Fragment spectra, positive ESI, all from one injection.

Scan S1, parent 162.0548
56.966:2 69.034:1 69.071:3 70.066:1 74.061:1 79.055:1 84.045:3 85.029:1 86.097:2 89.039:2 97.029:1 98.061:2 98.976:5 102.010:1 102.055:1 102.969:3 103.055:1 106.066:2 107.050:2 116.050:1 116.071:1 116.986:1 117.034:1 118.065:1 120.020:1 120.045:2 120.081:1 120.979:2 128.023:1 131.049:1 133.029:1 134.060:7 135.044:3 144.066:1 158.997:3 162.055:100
Tentative composition C9H8NO2+. The call may need more than this one scan. Energy setting: 27.5.

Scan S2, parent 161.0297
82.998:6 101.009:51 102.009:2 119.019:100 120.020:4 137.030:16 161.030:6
Reads as magnesium adduct ion (MgC4H9O5+). Estimated probability 0.83. Energy setting: 27.5.

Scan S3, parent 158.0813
56.966:3 70.066:100[C4H8N+ pyrrolinium (proline/pyrrolidine immonium)] 84.081:2 98.976:7 112.076:35[C6H10NO+ loss of CH2O2] 116.071:16[C5H10NO2+ loss of C2H2O] 116.986:3 119.018:3 158.081:4[C7H12NO3+ (precursor)]
[M+H]+ of C7H11NO3, probably N-acetylproline, CC(=O)N1CCCC1C(=O)O. Estimated probability 0.81. Energy setting: 27.5.
Ranked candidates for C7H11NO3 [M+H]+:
- 81% N-acetylproline, CC(=O)N1CCCC1C(=O)O
- 19% something else

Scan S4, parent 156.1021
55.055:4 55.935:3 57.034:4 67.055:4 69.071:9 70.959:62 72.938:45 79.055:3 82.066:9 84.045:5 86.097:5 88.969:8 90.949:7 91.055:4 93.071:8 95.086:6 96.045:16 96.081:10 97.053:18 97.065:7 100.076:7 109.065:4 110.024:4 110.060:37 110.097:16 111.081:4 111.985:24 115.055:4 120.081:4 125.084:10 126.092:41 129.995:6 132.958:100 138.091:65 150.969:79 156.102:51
Ion formula C8H14NO2+; adduct and structure open. Much of the strong signal is not assigned to this ion. Energy setting: 27.5.

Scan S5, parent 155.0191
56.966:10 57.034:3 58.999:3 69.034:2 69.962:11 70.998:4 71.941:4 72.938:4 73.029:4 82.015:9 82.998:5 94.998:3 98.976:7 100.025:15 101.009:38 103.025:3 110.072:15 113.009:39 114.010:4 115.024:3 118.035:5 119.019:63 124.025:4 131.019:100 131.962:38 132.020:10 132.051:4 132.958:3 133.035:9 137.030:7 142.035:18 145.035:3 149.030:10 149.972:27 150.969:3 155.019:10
Reads as magnesium adduct ion (MgC5H7O4+). Estimated probability 0.57. Energy setting: 27.5.

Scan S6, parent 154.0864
55.055:6[C4H7+ loss of C4H5NO2] 56.050:1[C3H6N+ loss of C5H6O2] 57.071:4[C4H9+ loss of C4H3NO2] 67.055:1[C5H7+ loss of C3H5NO2] 68.964:1 70.066:1[C4H8N+ loss of C4H4O2] 72.938:4 79.055:2[C6H7+ loss of C2H5NO2] 80.022:1 81.071:8[C6H9+ loss of C2H3NO2] 82.066:1[C5H8N+ loss of C3H4O2] 82.074:1 83.086:1[C6H11+ loss of C2HNO2] 85.065:1[C5H9O+ loss of C3H3NO] 90.948:1 91.055:1[C7H7+ loss of CH5NO2] 95.086:1[C7H11+ loss of CHNO2] 96.045:1[C5H6NO+ loss of C3H6O] 97.053:3 98.061:3[C5H8NO+ loss of C3H4O] 98.097:2[C6H12N+ loss of C2O2] 108.017:1 108.082:4[C7H10N+ loss of CH2O2] 108.088:1 109.065:5[C7H9O+ loss of CH3NO] 110.061:4[C6H8NO+ loss of C2H4O] 111.044:1[C6H7O2+ loss of C2H5N] 111.068:4 113.964:2 126.091:4[C7H12NO+ loss of CO] 130.963:1 131.975:1 138.055:1[C7H8NO2+ loss of CH4] 139.063:5[C7H9NO2+•] 139.074:1 154.086:100[C8H12NO2+ (precursor)]
C8H12NO2+; most likely C8H11NO2 as [M+H]+. No structure assigned. Estimated probability 0.84. Energy setting: 27.5.

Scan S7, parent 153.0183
50.016:2 51.024:7[C4H3+] 55.019:3[C3H3O+ loss of C4H2O3] 56.966:4 65.039:1 69.034:6[C4H5O+ loss of C3O3] 70.943:4 70.981:8 71.941:4 79.019:53[C5H3O+ loss of C2H2O3] 79.055:4 81.071:2 88.992:2 91.055:1 93.070:2 97.029:9[C5H5O2+ loss of C2O2] 107.013:61 107.050:5 107.086:2 111.044:2 111.969:3 112.967:1 123.008:2 125.024:24[C6H5O3+ loss of CO] 130.963:1 135.008:2 135.045:3 143.034:22 153.019:100[C7H5O4+ (precursor)]
[M+H-H2O]+ of C7H6O5, probably Gallic acid, O=C(O)c1cc(O)c(O)c(O)c1. Estimated probability 0.76. Energy setting: 27.5.
Ranked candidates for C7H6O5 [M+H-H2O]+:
- 76% Gallic acid, O=C(O)c1cc(O)c(O)c(O)c1
- 24% something else

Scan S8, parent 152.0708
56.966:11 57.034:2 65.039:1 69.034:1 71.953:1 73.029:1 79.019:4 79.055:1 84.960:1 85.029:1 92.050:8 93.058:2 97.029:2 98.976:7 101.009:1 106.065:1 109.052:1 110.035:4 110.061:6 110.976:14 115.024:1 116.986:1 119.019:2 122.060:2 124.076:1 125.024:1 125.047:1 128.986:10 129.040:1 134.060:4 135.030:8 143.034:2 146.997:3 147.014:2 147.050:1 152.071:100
C8H10NO2+; most likely C8H9NO2 as [M+H]+. No structure assigned. Energy setting: 27.5.

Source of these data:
Study organism: Toxicodendron succedaneum
Acquired on: Q Exactive
Data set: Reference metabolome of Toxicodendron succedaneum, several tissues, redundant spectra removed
